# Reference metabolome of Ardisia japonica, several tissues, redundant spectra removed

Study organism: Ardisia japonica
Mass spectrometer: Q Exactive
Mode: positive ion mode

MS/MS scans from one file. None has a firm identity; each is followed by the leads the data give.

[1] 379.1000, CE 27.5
# Very strong, above 70% of base peak
379.0997 [precursor]
# Weak, below 10%
335.1100 [C15H20NaO7+ loss of CO2]	91.0549 [C7H7+]	275.0884 [C13H16NaO5+]	293.0994 [C13H18NaO6+ loss of C3H2O3]	165.1275 [C11H17O+]	271.0434 [C9H12NaO8+]	71.0500 [C4H7O+]	127.0002 [C3H4NaO4+]	81.0705 [C6H9+]
ID: Likely formula C16H20O9 ([M+Na]+, ion C16H20NaO9+).
Chance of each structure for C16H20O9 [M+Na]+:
O=C(O)CC(=O)OCC1OC(OCc2ccccc2)C(O)C(O)C1O: 17%
Cc1ccc(OC2OC(COC(=O)CC(=O)O)C(O)C(O)C2O)cc1 (in silico): 3%
other: 80%

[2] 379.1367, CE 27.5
# Very strong, above 70% of base peak
379.1362 [precursor]
# Medium, 10-30%
275.1253 [C14H20NaO4+]	335.1464 [C16H24NaO6+ loss of CO2]
# Weak, below 10%
231.1360 [C13H20NaO2+]	293.1353 [C14H22NaO5+ loss of C3H2O3]	127.0006 [C3H4NaO4+]	168.0660	210.1496	93.0704 [C7H9+]	55.0552 [C4H7+]
ID: Tentative composition C17H24NaO8+.

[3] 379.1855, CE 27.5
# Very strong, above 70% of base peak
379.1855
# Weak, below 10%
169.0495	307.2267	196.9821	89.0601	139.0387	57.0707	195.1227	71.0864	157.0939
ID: Fragments with one fitting formula: 169.0495 C8H9O4+, 139.0387 C7H7O3+, 89.0601 C4H9O2+. Often a marker: 89.0601 (polyethylene glycol unit); isomers are possible. No formula scored well. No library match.

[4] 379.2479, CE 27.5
# Very strong, above 70% of base peak
169.0497 [C8H9O4+]	88.1127
# Strong, 30-70%
337.2371 [C20H33O4+ loss of C2H2O]	141.0548 [C7H9O3+]	123.0445 [C7H7O2+]	71.0862 [C5H11+]
# Medium, 10-30%
89.1159	67.0550 [C5H7+]	81.0708 [C6H9+]	126.0312 [C6H6O3+•]
ID: Tentative composition C22H35O5+.
Chance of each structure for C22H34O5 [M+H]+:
CCCCCCCCCCCCCC1=C(OC(C)=O)C(=O)C(C)=C(O)C1=O: 6%
CCCCCCCCCCCCCC1=C(O)C(=O)C(C)=C(OC(C)=O)C1=O: 5%
other: 89%

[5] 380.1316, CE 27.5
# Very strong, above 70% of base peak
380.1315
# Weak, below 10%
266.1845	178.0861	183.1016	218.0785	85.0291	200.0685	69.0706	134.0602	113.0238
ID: Neutral losses: C6H10O5 to 218.0785, C6H12O6 to 200.0685. Fragments with one fitting formula: 113.0238 C5H5O3+. No formula scored well. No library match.

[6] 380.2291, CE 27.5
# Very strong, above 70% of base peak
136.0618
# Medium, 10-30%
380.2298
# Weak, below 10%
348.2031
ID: Formula candidates: C18H30N5O4+ (82% of fragment height). Top candidate: [M+H]+ of C18H29N5O4. Under C18H30N5O4+: assigned ions: 348.2031 C17H26N5O3+, 136.0618 C5H6N5+. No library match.

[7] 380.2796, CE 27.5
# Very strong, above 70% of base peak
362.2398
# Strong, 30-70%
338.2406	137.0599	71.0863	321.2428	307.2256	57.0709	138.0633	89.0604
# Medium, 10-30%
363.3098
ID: Composition C22H38NO4+; not identified further.

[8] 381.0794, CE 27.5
# Very strong, above 70% of base peak
381.0793 [precursor]
# Weak, below 10%
201.0159 [C9H6NaO4+]	219.0264 [C9H8NaO5+]
ID: Likely formula C15H18O10 ([M+Na]+, ion C15H18NaO10+).

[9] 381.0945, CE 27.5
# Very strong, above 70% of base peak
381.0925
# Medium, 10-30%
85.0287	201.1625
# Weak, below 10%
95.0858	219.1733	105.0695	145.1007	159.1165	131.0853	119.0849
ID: Fragments with one fitting formula: 159.1165 C12H15+, 131.0853 C10H11+, 105.0695 C8H9+, 95.0858 C7H11+, 85.0287 C4H5O2+. No formula scored well. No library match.

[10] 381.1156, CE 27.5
# Very strong, above 70% of base peak
381.1155 [precursor]
# Weak, below 10%
219.0628 [C10H12NaO4+]	185.0421 [C6H10NaO5+]	70.0412	237.0610 [C8H13O8+]
ID: Likely formula C16H22O9 ([M+Na]+, ion C16H22NaO9+).
Chance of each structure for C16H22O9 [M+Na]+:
sweroside, C=CC1C(OC2OC(CO)C(O)C(O)C2O)OC=C2C(=O)OCCC21: 30%
C=CC1CCOC(OC2OC(CO)C(O)C(O)C2O)C2=COC(=O)C21: 8%
COc1cc(CCC(=O)O)ccc1OC1OC(CO)C(O)C(O)C1O: 5%
other: 57%

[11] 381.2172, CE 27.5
# Very strong, above 70% of base peak
381.2175 [precursor]
# Strong, 30-70%
211.0865 [C13H11N2O+]	283.1075 [C16H15N2O3+ loss of C7H14]
# Weak, below 10%
123.0557 [C6H7N2O+]	151.0503 [C7H7N2O2+]	313.1532	284.1106	212.0905	107.0860 [C8H11+]	312.1468
ID: Likely formula C23H28N2O3 ([M+H]+, ion C23H29N2O3+).

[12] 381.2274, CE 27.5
# Very strong, above 70% of base peak
57.0708 [C4H9+]
# Strong, 30-70%
303.1951 [C19H27O3+ loss of C2H6O3]	321.2067 [C19H29O4+ loss of C2H4O2]	127.1120 [C8H15O+]
# Medium, 10-30%
223.0963 [C12H15O4+]	167.0707 [C9H11O3+]	67.0551 [C5H7+]	153.0548 [C8H9O3+]	177.0912 [C11H13O2+]	205.0861 [C12H13O3+]
ID: Likely formula C21H32O6 ([M+H]+, ion C21H33O6+).

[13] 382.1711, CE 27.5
# Very strong, above 70% of base peak
220.1181 [C9H18NO5+]
# Strong, 30-70%
90.0556 [C3H8NO2+]
# Medium, 10-30%
202.1075 [C9H16NO4+]	184.0970 [C9H14NO3+]
# Weak, below 10%
124.0759 [C7H10NO+]	72.0453 [C3H6NO+]	116.0346 [C4H6NO3+]	98.0241 [C4H4NO2+]	85.0654 [C5H9O+]
ID: [M+H]+ of C15H27NO10; a weak lead is CC(C)(COC1OC(CO)C(O)C(O)C1O)C(O)C(=O)NCCC(=O)O or something close to it.
Chance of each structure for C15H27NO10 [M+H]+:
CC(C)(COC1OC(CO)C(O)C(O)C1O)C(O)C(=O)NCCC(=O)O: 23%
other: 77%

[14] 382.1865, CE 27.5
# Very strong, above 70% of base peak
70.0659 [C4H8N+]
# Strong, 30-70%
91.0548 [C7H7+]	382.1862 [precursor]
# Medium, 10-30%
185.1174 [C10H17O3+]	274.1282 [C12H20NO6+]	130.0865 [C6H12NO2+]
# Weak, below 10%
167.1068 [C10H15O2+]	128.0708 [C6H10NO2+]	121.1014 [C9H13+]	256.1185 [C12H18NO5+]
ID: Likely formula C19H27NO7 ([M+H]+, ion C19H28NO7+).
Chance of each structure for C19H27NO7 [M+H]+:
O=C(CC1CCCN1)OCC1OC(OCc2ccccc2)C(O)C(O)C1O (in silico): 14%
other: 86%

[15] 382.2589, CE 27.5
# Very strong, above 70% of base peak
351.2164 [C20H31O5+ loss of CH5N]
# Medium, 10-30%
169.0496 [C8H9O4+]
# Weak, below 10%
141.0547 [C7H9O3+]	352.2194	323.2199	71.0862 [C5H11+]	123.0443 [C7H7O2+]	55.0553	139.0389 [C7H7O3+]	69.0705 [C5H9+]
ID: Tentative composition C21H36NO5+.
Chance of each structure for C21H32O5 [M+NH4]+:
CCCCC1OC1CCCCCCCC1=C(OC)C(=O)C=C(OC)C1=O: 7%
CCCCCCCCCCCCC1=C(OC(C)=O)C(=O)C=C(OC)C1=O (in silico): 4%
other: 89%

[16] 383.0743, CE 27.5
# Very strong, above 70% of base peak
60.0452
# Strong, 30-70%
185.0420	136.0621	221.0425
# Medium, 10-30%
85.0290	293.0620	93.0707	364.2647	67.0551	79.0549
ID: Fragments with one fitting formula: 136.0621 C5H6N5+, 85.0290 C4H5O2+. Often a marker: 136.0621 (protonated adenine); isomers are possible. No formula scored well. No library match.

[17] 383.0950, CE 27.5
# Very strong, above 70% of base peak
383.0943 [precursor]
# Medium, 10-30%
185.0423 [C6H10NaO5+]
# Weak, below 10%
221.0420 [C9H10NaO5+]	220.1177	90.0555	221.1215	203.1089	265.0926 [C10H17O8+]	294.7240	70.0306
ID: [M+Na]+ of C15H20O10; probably COc1cc(C(=O)OC2OC(CO)C(O)C(O)C2O)cc(O)c1OC or a near isomer.

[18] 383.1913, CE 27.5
# Very strong, above 70% of base peak
85.0290 [C4H5O2+]	133.0497 [C5H9O4+]	69.0343 [C4H5O+]
# Strong, 30-70%
115.0393 [C5H7O3+]	97.0289 [C5H5O2+]	87.0447 [C4H7O2+]	107.0495 [C7H7O+]	167.0340 [C8H7O4+]	145.0496 [C6H9O4+]
# Medium, 10-30%
57.0344 [C3H5O+]
ID: Likely formula C16H30O10 ([M+H]+, ion C16H31O10+).

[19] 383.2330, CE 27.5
# Very strong, above 70% of base peak
383.2333 [precursor]
# Strong, 30-70%
313.1545 [C18H21N2O3+ loss of C5H10]
# Medium, 10-30%
241.1333 [C15H17N2O+]
# Weak, below 10%
153.1025 [C8H13N2O+]	67.0552 [C5H7+]	146.0602 [C9H8NO+]	79.0550 [C6H7+]	107.0861 [C8H11+]	81.0705 [C6H9+]	109.1016 [C8H13+]
ID: Tentative composition C23H31N2O3+.

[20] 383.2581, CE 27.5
# Very strong, above 70% of base peak
93.0705 [C7H9+]	121.0650 [C8H9O+]	165.0911 [C10H13O2+]	57.0708 [C4H9+]	271.1539
# Strong, 30-70%
105.0703 [C8H9+]	89.0603	383.2568 [precursor]	91.0548 [C7H7+]	119.0858 [C9H11+]
ID: Likely formula C25H34O3 ([M+H]+, ion C25H35O3+).

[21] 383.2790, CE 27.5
# Very strong, above 70% of base peak
121.0650 [C8H9O+]	57.0708 [C4H9+ (*C(C)(C)C)]	271.1538 [C14H23O5+ (*c1ccc(OCCOCCOCCOCCO)cc1)]
# Strong, 30-70%
89.0603	165.0911 [C10H13O2+]	133.0860
# Medium, 10-30%
93.0704 [C7H9+]	209.1172 [C12H17O3+]	91.0547 [C7H7+]	95.0497 [C6H7O+]
ID: Likely Triton X-45(n=4), CC(C)(C)CC(C)(C)c1ccc(OCCOCCOCCOCCO)cc1 (C22H38O5, [M+H]+).
Chance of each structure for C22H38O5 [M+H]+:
Triton X-45(n=4), CC(C)(C)CC(C)(C)c1ccc(OCCOCCOCCOCCO)cc1: 77%
other: 23%

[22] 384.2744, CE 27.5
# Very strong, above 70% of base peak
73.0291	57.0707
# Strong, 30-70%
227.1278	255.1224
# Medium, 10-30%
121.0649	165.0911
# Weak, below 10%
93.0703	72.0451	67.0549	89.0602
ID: Fragments with one fitting formula: 165.0911 C10H13O2+, 121.0649 C8H9O+, 93.0703 C7H9+, 89.0602 C4H9O2+. No formula scored well. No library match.

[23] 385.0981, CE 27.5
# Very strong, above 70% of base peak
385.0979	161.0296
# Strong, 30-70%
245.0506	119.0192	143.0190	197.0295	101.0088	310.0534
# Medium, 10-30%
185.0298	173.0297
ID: No formula scored well. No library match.

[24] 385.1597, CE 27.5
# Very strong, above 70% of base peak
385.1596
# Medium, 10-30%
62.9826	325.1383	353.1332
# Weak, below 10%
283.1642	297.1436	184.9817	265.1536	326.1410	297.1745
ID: Neutral losses: CH4O to 353.1332, C2H4O2 to 325.1383. No formula scored well. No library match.

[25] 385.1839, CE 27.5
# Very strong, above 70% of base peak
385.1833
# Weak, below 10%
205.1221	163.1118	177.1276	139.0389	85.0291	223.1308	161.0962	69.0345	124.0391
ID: Neutral losses: C6H10O5 to 223.1308. Fragments with one fitting formula: 163.1118 C11H15O+, 139.0389 C7H7O3+, 124.0391 C6H6NO2+. No formula scored well. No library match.

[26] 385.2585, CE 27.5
# Very strong, above 70% of base peak
181.1223 [C11H17O2+]
# Strong, 30-70%
351.2529
# Medium, 10-30%
81.0706 [C6H9+]	93.0705 [C7H9+]	67.0551 [C5H7+]	305.2111 [C19H29O3+ loss of C2H8O3]	79.0549 [C6H7+]	95.0860 [C7H11+]	293.2114 [C18H29O3+ loss of C3H8O3]	109.0652 [C7H9O+]
ID: Likely formula C21H36O6 ([M+H]+, ion C21H37O6+).

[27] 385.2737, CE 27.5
# Very strong, above 70% of base peak
163.0754 [C10H11O2+]	81.0705 [C6H9+]	67.0551 [C5H7+]	95.0861 [C7H11+]	123.0443 [C7H7O2+]
# Strong, 30-70%
343.2629 [C23H35O2+ loss of C2H2O]	109.1015 [C8H13+]
# Medium, 10-30%
149.0598 [C9H9O2+]	175.0452	177.0912 [C11H13O2+]
ID: Likely formula C25H36O3 ([M+H]+, ion C25H37O3+).
Chance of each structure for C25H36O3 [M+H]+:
CCC=CCC=CCC=CCCCCCCCc1cc(O)cc(OC(C)=O)c1 (in silico): 18%
CC=CC=CCC=CCCCCCCCCCc1cc(OC(C)=O)ccc1O: 5%
other: 77%

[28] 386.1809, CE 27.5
# Very strong, above 70% of base peak
123.0443 [C7H7O2+]	85.0290 [C4H5O2+]
# Strong, 30-70%
105.0339 [C7H5O+]	145.0495 [C6H9O4+]	85.0654 [C5H9O+]
# Medium, 10-30%
79.0549 [C6H7+]	189.0909 [C12H13O2+]	127.0391 [C6H7O3+]	97.0289 [C5H5O2+]	69.0343 [C4H5O+]
ID: [M+NH4]+ of C18H24O8; a weak lead is CC(=CCOC(=O)c1ccccc1)COC1OC(CO)C(O)C(O)C1O or something close to it. Class: Fatty Acyls.

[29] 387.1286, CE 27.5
# Very strong, above 70% of base peak
163.0390 [C9H7O3+]
# Strong, 30-70%
207.0653 [C11H11O4+]
# Medium, 10-30%
225.0759 [C11H13O5+]
# Weak, below 10%
147.0440 [C9H7O2+]	165.0550 [C9H9O3+]
ID: Likely formula C17H22O10 ([M+H]+, ion C17H23O10+).

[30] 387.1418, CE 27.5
# Very strong, above 70% of base peak
387.1420 [precursor]
# Weak, below 10%
207.1378 [C13H19O2+]	161.1331 [C12H17+]	189.1279 [C13H17O+]	137.0964 [C9H13O+]	119.0861 [C9H11+]	135.1171 [C10H15+]	85.0291 [C4H5O2+]	149.0965 [C10H13O+]	107.0858 [C8H11+]
ID: Tentative composition C19H24NaO7+.
